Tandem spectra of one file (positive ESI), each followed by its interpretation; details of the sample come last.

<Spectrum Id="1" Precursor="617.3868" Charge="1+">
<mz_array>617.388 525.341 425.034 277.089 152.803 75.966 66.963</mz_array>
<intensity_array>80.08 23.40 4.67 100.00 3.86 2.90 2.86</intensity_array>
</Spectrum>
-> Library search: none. Formula candidates: C36H57O6S+ (66% of fragment height). It comes off at 379 s.

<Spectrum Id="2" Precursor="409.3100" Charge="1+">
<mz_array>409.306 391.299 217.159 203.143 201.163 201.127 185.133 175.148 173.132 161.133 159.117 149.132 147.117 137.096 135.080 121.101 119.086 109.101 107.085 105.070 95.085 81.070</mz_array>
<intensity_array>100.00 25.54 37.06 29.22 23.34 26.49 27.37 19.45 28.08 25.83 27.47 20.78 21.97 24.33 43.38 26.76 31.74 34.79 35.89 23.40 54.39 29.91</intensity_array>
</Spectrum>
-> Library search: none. No confident formula. Mass differences fit H2O to 391.299. Low-mass fragments fit 173.132 C13H17+, 161.133 C12H17+, 159.117 C12H15+, 149.132 C11H17+, 147.117 C11H15+, 137.096 C9H13O+, 121.101 C9H13+, 119.086 C9H11+, 109.101 C8H13+, 107.085 C8H11+, 105.070 C8H9+, 95.085 C7H11+, 81.070 C6H9+. It comes off at 380 s.

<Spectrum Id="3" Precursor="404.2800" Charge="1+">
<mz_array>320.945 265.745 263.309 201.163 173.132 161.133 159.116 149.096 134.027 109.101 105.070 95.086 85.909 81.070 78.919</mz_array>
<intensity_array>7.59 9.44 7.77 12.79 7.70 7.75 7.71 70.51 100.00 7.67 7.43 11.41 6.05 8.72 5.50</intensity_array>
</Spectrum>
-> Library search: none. No confident formula. Low-mass fragments fit 173.132 C13H17+, 149.096 C10H13O+, 109.101 C8H13+, 105.070 C8H9+, 95.086 C7H11+, 81.070 C6H9+. It comes off at 380 s.

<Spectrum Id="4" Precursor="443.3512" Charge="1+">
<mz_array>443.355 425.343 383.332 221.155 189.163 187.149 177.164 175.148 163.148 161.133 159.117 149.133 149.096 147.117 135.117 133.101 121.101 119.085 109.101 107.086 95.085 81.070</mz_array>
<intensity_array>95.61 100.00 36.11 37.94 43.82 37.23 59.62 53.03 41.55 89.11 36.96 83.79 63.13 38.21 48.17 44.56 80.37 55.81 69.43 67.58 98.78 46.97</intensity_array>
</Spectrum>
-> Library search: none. No confident formula. Mass differences fit C2H4O2 to 383.332. Low-mass fragments fit 163.148 C12H19+, 161.133 C12H17+, 149.133 C11H17+, 149.096 C10H13O+, 147.117 C11H15+, 135.117 C10H15+, 133.101 C10H13+, 121.101 C9H13+, 119.085 C9H11+, 109.101 C8H13+, 107.086 C8H11+, 95.085 C7H11+, 81.070 C6H9+. It comes off at 383 s.

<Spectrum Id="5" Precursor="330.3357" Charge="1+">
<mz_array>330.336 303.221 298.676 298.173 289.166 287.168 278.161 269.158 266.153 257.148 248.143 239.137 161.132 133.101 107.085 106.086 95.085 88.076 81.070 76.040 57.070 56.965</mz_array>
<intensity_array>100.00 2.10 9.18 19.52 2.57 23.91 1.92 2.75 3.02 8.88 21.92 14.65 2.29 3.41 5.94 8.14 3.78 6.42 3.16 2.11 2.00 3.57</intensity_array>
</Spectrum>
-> Tentative composition C20H44NO2+. It comes off at 385 s.

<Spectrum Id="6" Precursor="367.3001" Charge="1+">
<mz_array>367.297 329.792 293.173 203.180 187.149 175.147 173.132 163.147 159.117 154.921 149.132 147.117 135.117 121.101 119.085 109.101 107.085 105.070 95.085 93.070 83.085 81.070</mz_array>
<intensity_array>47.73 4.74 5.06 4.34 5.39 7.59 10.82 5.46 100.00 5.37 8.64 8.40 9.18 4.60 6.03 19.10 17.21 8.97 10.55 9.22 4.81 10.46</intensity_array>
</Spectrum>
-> Tentative composition C26H39O+. It comes off at 387 s.
Candidates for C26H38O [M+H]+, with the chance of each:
- Cc1ccc(C2CCC3C4CCC5CC(O)CCC5(C)C4CCC23C)cc1 0.19
- Cc1cccc(C2CCC3C4CCC5CC(O)CCC5(C)C4CCC23C)c1 0.07
- not listed 0.74
Peak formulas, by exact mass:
- 81.070 = C6H9+
- 83.085 = C6H11+
- 93.070 = C7H9+
- 95.085 = C7H11+
- 105.070 = C8H9+
- 107.085 = C8H11+
- 109.101 = C8H13+
- 119.085 = C9H11+
- 121.101 = C9H13+
- 135.117 = C10H15+
- 147.117 = C11H15+
- 149.132 = C11H17+
- 159.117 = C12H15+
- 163.147 = C12H19+
- 173.132 = C13H17+
- 175.147 = C13H19+
- 203.180 = C15H23+
- 367.297 = C26H39O+ precursor

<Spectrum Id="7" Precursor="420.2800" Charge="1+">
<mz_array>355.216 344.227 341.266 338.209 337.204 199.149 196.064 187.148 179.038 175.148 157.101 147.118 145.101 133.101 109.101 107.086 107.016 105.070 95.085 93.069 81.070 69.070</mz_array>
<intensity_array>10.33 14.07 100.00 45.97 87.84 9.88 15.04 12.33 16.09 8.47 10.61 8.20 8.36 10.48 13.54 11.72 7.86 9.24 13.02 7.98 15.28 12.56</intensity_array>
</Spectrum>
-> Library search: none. No confident formula. Low-mass fragments fit 157.101 C12H13+, 145.101 C11H13+, 133.101 C10H13+, 109.101 C8H13+, 107.086 C8H11+, 105.070 C8H9+, 95.085 C7H11+, 93.069 C7H9+, 81.070 C6H9+, 69.070 C5H9+. It comes off at 388 s.

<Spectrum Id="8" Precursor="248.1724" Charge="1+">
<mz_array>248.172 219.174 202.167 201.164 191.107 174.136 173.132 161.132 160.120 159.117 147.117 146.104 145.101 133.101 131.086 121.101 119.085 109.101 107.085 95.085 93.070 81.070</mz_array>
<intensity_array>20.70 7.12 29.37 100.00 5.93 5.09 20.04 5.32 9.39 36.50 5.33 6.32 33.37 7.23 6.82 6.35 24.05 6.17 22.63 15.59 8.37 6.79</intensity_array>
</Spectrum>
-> Tentative composition C16H23O2+. What was isolated is the M+1 isotope of that ion. It comes off at 388 s.

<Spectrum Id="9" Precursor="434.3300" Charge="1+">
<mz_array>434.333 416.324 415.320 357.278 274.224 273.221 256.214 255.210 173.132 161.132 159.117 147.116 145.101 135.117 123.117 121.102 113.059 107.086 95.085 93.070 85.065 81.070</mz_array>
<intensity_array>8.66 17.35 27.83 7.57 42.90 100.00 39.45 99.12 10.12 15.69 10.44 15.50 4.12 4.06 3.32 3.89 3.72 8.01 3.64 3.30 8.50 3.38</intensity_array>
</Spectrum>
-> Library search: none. No confident formula. Low-mass fragments fit 173.132 C13H17+, 161.132 C12H17+, 159.117 C12H15+, 147.116 C11H15+, 107.086 C8H11+, 85.065 C5H9O+. It comes off at 390 s.

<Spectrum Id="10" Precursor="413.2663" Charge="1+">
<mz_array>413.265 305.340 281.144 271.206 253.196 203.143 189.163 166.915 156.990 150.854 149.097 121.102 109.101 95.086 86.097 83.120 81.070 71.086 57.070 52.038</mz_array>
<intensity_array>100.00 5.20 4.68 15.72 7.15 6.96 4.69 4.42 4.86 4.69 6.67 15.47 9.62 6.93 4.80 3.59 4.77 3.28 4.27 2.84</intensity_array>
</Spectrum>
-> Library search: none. No confident formula. Low-mass fragments fit 109.101 C8H13+, 95.086 C7H11+, 86.097 C5H12N+, 81.070 C6H9+, 57.070 C4H9+. Possible markers: 86.097 (leucine or isoleucine immonium). It comes off at 393 s.

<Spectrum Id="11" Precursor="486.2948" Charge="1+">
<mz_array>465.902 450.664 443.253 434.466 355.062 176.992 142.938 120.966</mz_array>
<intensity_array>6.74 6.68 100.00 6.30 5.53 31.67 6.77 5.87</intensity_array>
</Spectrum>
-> Likely the lipid LPE O-18:2 (C23H46NO6P, [M+Na]+). It comes off at 393 s.
Peak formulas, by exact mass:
- 176.992 = C3H7NaO5P+
- 443.253 = C21H41NaO6P+

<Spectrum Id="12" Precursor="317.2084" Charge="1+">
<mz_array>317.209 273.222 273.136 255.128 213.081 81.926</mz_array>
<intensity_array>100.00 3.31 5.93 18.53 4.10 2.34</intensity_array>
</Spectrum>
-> Tentative composition C18H30NaO3+. This scan alone may not settle the call. It comes off at 394 s.

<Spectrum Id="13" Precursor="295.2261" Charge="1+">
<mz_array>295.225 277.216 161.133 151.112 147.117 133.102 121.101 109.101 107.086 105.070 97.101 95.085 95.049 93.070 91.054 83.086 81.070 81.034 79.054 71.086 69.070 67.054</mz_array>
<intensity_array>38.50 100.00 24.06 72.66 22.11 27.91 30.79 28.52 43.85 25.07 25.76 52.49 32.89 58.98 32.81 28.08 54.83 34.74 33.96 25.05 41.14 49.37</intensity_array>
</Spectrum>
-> Likely formula C18H30O3 ([M+H]+, ion C18H31O3+). Class: Fatty Acyls. It comes off at 395 s.
Peak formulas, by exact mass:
- 67.054 = C5H7+
- 69.070 = C5H9+
- 71.086 = C5H11+
- 79.054 = C6H7+
- 81.034 = C5H5O+
- 81.070 = C6H9+
- 83.086 = C6H11+
- 91.054 = C7H7+
- 93.070 = C7H9+
- 95.049 = C6H7O+
- 95.085 = C7H11+
- 97.101 = C7H13+
- 105.070 = C8H9+
- 107.086 = C8H11+
- 109.101 = C8H13+
- 121.101 = C9H13+
- 133.102 = C10H13+
- 147.117 = C11H15+
- 151.112 = C10H15O+
- 161.133 = C12H17+
- 277.216 = C18H29O2+
- 295.225 = C18H31O3+ precursor

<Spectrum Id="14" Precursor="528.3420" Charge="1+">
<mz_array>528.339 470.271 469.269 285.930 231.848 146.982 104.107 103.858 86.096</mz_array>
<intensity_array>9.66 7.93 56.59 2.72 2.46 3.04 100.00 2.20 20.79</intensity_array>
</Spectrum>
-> Likely the lipid LPC O-18:2 (C26H52NO6P, [M+Na]+). It comes off at 398 s.
Peak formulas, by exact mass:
- 86.096 = C5H12N+
- 104.107 = C5H14NO+
- 469.269 = C23H43NaO6P+
- 528.339 = C26H52NNaO6P+ precursor

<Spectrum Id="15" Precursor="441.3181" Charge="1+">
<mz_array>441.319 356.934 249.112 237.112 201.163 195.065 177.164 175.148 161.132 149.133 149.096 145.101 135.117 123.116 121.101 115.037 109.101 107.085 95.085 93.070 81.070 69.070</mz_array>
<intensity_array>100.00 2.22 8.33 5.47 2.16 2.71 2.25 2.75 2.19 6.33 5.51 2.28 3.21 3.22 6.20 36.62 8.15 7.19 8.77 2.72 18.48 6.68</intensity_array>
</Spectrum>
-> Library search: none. No confident formula. Low-mass fragments fit 161.132 C12H17+, 149.133 C11H17+, 149.096 C10H13O+, 145.101 C11H13+, 135.117 C10H15+, 123.116 C9H15+, 121.101 C9H13+, 109.101 C8H13+, 107.085 C8H11+, 95.085 C7H11+, 93.070 C7H9+, 81.070 C6H9+, 69.070 C5H9+. It comes off at 401 s.

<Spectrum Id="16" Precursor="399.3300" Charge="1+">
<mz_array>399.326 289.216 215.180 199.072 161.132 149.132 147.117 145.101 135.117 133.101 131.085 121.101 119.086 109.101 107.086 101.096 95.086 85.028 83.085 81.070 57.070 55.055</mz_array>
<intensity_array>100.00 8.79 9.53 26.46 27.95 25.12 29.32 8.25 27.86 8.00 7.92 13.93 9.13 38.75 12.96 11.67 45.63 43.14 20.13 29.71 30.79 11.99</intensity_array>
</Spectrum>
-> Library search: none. No confident formula. Low-mass fragments fit 161.132 C12H17+, 149.132 C11H17+, 147.117 C11H15+, 145.101 C11H13+, 135.117 C10H15+, 133.101 C10H13+, 131.085 C10H11+, 121.101 C9H13+, 119.086 C9H11+, 109.101 C8H13+, 107.086 C8H11+, 101.096 C6H13O+, 95.086 C7H11+, 85.028 C4H5O2+, 83.085 C6H11+, 81.070 C6H9+, 57.070 C4H9+, 55.055 C4H7+. It comes off at 409 s.

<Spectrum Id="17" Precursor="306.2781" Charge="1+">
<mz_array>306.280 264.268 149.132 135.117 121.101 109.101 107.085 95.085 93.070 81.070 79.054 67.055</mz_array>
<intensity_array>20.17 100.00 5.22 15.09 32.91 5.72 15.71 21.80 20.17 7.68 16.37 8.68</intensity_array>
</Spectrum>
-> Tentative composition C20H36NO+. This scan alone may not settle the call. It comes off at 412 s.
Candidates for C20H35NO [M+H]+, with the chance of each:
- CNC1CCC2C3CCC4CC(O)CCC4(C)C3CCC12C 0.19
- CC12CCC3C(CCC4CC(O)CCC43C)C1CCC2CN 0.06
- not listed 0.75
Peak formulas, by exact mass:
- 67.055 = C5H7+
- 79.054 = C6H7+
- 81.070 = C6H9+
- 93.070 = C7H9+
- 95.085 = C7H11+
- 107.085 = C8H11+
- 109.101 = C8H13+
- 121.101 = C9H13+
- 135.117 = C10H15+
- 149.132 = C11H17+
- 264.268 = C18H34N+
- 306.280 = C20H36NO+ precursor

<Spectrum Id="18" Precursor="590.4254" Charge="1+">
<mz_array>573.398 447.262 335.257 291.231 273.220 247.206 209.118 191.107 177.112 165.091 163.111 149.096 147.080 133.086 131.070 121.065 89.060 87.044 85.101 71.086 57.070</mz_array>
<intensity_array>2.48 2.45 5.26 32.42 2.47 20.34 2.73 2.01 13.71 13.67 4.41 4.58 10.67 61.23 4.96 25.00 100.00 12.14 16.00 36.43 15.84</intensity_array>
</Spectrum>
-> [M+NH4]+ of C31H56O9; a weak lead is CCCCCCCCCc1ccc(OCCOCCOCCOCCOCCOCCOCCOCCO)cc1 or something close to it. Class: Phenol ethers. It comes off at 413 s.
Candidates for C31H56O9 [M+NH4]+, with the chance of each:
- CCCCCCCCCc1ccc(OCCOCCOCCOCCOCCOCCOCCOCCO)cc1 0.30
- CCCCCCC(C)(C)c1ccc(OCCOCCOCCOCCOCCOCCOCCOCCO)cc1 0.20
- not listed 0.50
Peak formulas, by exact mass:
- 57.070 = C4H9+
- 71.086 = C5H11+
- 85.101 = C6H13+
- 87.044 = C4H7O2+
- 121.065 = C8H9O+
- 131.070 = C6H11O3+
- 147.080 = C10H11O+
- 149.096 = C10H13O+
- 163.111 = C11H15O+
- 165.091 = C10H13O2+
- 247.206 = C17H27O+
- 291.231 = C19H31O2+

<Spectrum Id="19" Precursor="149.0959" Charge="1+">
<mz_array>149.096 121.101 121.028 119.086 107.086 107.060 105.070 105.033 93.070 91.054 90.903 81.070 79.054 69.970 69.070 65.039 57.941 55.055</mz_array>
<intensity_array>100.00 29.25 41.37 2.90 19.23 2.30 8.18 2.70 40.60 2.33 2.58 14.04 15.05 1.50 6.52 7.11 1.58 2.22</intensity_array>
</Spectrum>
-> Ion formula C10H13O+; adduct and structure open. It comes off at 414 s.
Peak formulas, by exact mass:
- 55.055 = C4H7+
- 65.039 = C5H5+
- 69.070 = C5H9+
- 79.054 = C6H7+
- 81.070 = C6H9+
- 91.054 = C7H7+
- 93.070 = C7H9+
- 105.033 = C7H5O+
- 105.070 = C8H9+
- 107.086 = C8H11+
- 119.086 = C9H11+
- 121.101 = C9H13+
- 149.096 = C10H13O+ precursor

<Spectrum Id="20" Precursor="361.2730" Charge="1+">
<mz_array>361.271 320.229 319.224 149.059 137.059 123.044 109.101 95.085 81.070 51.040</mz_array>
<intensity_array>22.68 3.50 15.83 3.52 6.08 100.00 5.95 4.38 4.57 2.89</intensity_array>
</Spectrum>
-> Tentative composition C23H37O3+. It comes off at 415 s.
Peak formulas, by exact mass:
- 81.070 = C6H9+
- 95.085 = C7H11+
- 109.101 = C8H13+
- 123.044 = C7H7O2+
- 137.059 = C8H9O2+
- 361.271 = C23H37O3+ precursor

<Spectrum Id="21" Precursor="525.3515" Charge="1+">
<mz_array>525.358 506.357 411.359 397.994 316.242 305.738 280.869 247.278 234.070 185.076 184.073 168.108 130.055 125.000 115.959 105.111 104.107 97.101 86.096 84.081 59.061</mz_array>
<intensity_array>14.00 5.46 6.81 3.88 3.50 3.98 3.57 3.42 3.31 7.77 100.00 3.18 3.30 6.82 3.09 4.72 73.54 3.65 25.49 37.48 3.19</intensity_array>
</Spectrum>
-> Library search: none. No confident formula. Low-mass fragments fit 104.107 C5H14NO+, 86.096 C5H12N+, 84.081 C5H10N+. Possible markers: 104.107 (choline), 84.081 (lysine or pipecolate immonium). It comes off at 422 s.

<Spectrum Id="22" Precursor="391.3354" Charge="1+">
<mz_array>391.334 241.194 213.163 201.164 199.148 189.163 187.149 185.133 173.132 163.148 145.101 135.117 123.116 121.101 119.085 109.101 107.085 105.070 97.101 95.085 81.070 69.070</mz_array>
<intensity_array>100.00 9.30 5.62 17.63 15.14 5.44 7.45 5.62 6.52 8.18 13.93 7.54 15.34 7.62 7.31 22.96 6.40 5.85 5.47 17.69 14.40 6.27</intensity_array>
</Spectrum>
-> Tentative composition C29H43+. It comes off at 424 s.
Peak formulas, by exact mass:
- 69.070 = C5H9+
- 81.070 = C6H9+
- 95.085 = C7H11+
- 97.101 = C7H13+
- 105.070 = C8H9+
- 107.085 = C8H11+
- 109.101 = C8H13+
- 119.085 = C9H11+
- 121.101 = C9H13+
- 123.116 = C9H15+
- 135.117 = C10H15+
- 145.101 = C11H13+
- 163.148 = C12H19+
- 173.132 = C13H17+
- 185.133 = C14H17+
- 187.149 = C14H19+
- 189.163 = C14H21+
- 199.148 = C15H19+
- 201.164 = C15H21+
- 213.163 = C16H21+
- 241.194 = C18H25+
- 391.334 = C29H43+ precursor

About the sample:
Organism: Mus musculus
MS platform: Q Exactive
Study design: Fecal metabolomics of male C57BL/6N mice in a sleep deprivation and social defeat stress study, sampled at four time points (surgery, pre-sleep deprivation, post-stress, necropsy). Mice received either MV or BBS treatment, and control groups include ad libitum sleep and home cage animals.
Sleep: ad libitum
Time: surgery
Extract: methanol-water (1:1)
Latitude and longitude as deposited: 42.06 N, 87.67 W
Method: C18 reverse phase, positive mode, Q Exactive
Material: stool
Strain: C57BL/6N
Treatment: BBS (control)
Title: ONR Primary - Stool
